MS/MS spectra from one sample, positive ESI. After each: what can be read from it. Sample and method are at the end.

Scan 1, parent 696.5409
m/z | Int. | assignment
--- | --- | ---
55.0552 | 0.062 | C4H7+
56.0505 | 0.039 | 
67.0551 | 0.116 | C5H7+
69.0707 | 0.074 | C5H9+
79.0549 | 0.084 | C6H7+
81.0706 | 0.100 | C6H9+
82.0658 | 0.060 | C5H8N+
83.0863 | 0.044 | C6H11+
91.0549 | 0.082 | C7H7+
93.0705 | 0.097 | C7H9+
94.0657 | 0.173 | C6H8N+
95.0736 | 0.068 | 
95.0861 | 0.081 | C7H11+
96.0814 | 0.062 | C6H10N+
105.0703 | 0.051 | C8H9+
107.0859 | 0.048 | C8H11+
119.0859 | 0.055 | C9H11+
121.1015 | 0.061 | C9H13+
245.2269 | 0.046 | C18H29+
250.2533 | 0.066 | C17H32N+
262.2531 | 1.000 | C18H32N+
272.2586 | 0.053 | C16H34NO2+
280.2638 | 0.057 | C18H34NO+
504.4783 | 0.041 | C33H62NO2+
516.4779 | 0.313 | C34H62NO2+
518.4933 | 0.082 | C34H64NO2+
534.4891 | 0.073 | C34H64NO3+
696.5415 | 0.067 | C40H74NO8+ precursor
Assignment: A weak lead: HexCer 34:3;O2, C40H73NO8, [M+H]+. Energy setting: 27.5.

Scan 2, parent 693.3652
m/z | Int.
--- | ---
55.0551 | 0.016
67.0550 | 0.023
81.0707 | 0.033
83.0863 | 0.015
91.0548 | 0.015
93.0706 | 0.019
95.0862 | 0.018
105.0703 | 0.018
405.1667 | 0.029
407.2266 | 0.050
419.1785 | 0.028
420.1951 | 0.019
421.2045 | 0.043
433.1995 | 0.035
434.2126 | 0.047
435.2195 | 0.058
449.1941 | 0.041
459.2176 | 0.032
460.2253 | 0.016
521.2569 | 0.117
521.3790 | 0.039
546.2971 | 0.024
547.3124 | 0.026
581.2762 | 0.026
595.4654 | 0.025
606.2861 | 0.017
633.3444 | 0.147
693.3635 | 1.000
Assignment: Losses from the precursor: C2H4O2 to 633.3444. Fragments with one fitting formula: 105.0703 C8H9+, 95.0862 C7H11+, 91.0548 C7H7+. Energy setting: 27.5.

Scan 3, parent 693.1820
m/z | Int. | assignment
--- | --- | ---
123.0444 | 0.640 | C7H7O2+
127.0393 | 1.000 | C6H7O3+
135.0443 | 0.412 | C8H7O2+
139.0391 | 0.634 | C7H7O3+
147.0441 | 0.077 | C9H7O2+
149.0237 | 0.052 | C8H5O3+
151.0391 | 0.181 | C8H7O3+
163.0392 | 0.442 | C9H7O3+
167.0342 | 0.081 | C8H7O4+
187.0389 | 0.058 | C11H7O3+
191.0341 | 0.123 | C10H7O4+
201.0549 | 0.083 | C12H9O3+
203.0340 | 0.105 | C11H7O4+
229.0496 | 0.085 | C13H9O4+
233.0450 | 0.069 | C12H9O5+
245.0446 | 0.077 | C13H9O5+
247.0605 | 0.329 | C13H11O5+
257.0448 | 0.142 | C14H9O5+
259.0602 | 0.082 | C14H11O5+
271.0603 | 0.213 | C15H11O5+
273.0757 | 0.085 | C15H13O5+
275.0550 | 0.089 | C14H11O6+
283.0607 | 0.089 | C16H11O5+
287.0552 | 0.210 | C15H11O6+
289.0707 | 0.211 | C15H13O6+
301.0710 | 0.178 | C16H13O6+
409.0921 | 0.290 | C22H17O8+
523.1244 | 0.079 | C27H23O11+
Assignment: Likely formula C35H32O15 ([M+H]+, ion C35H33O15+). Energy setting: 27.5.

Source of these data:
Study organism: Biancaea decapetala
Mass spectrometer: Q Exactive
Data set: Reference metabolome of Biancaea decapetala, several tissues, redundant spectra removed
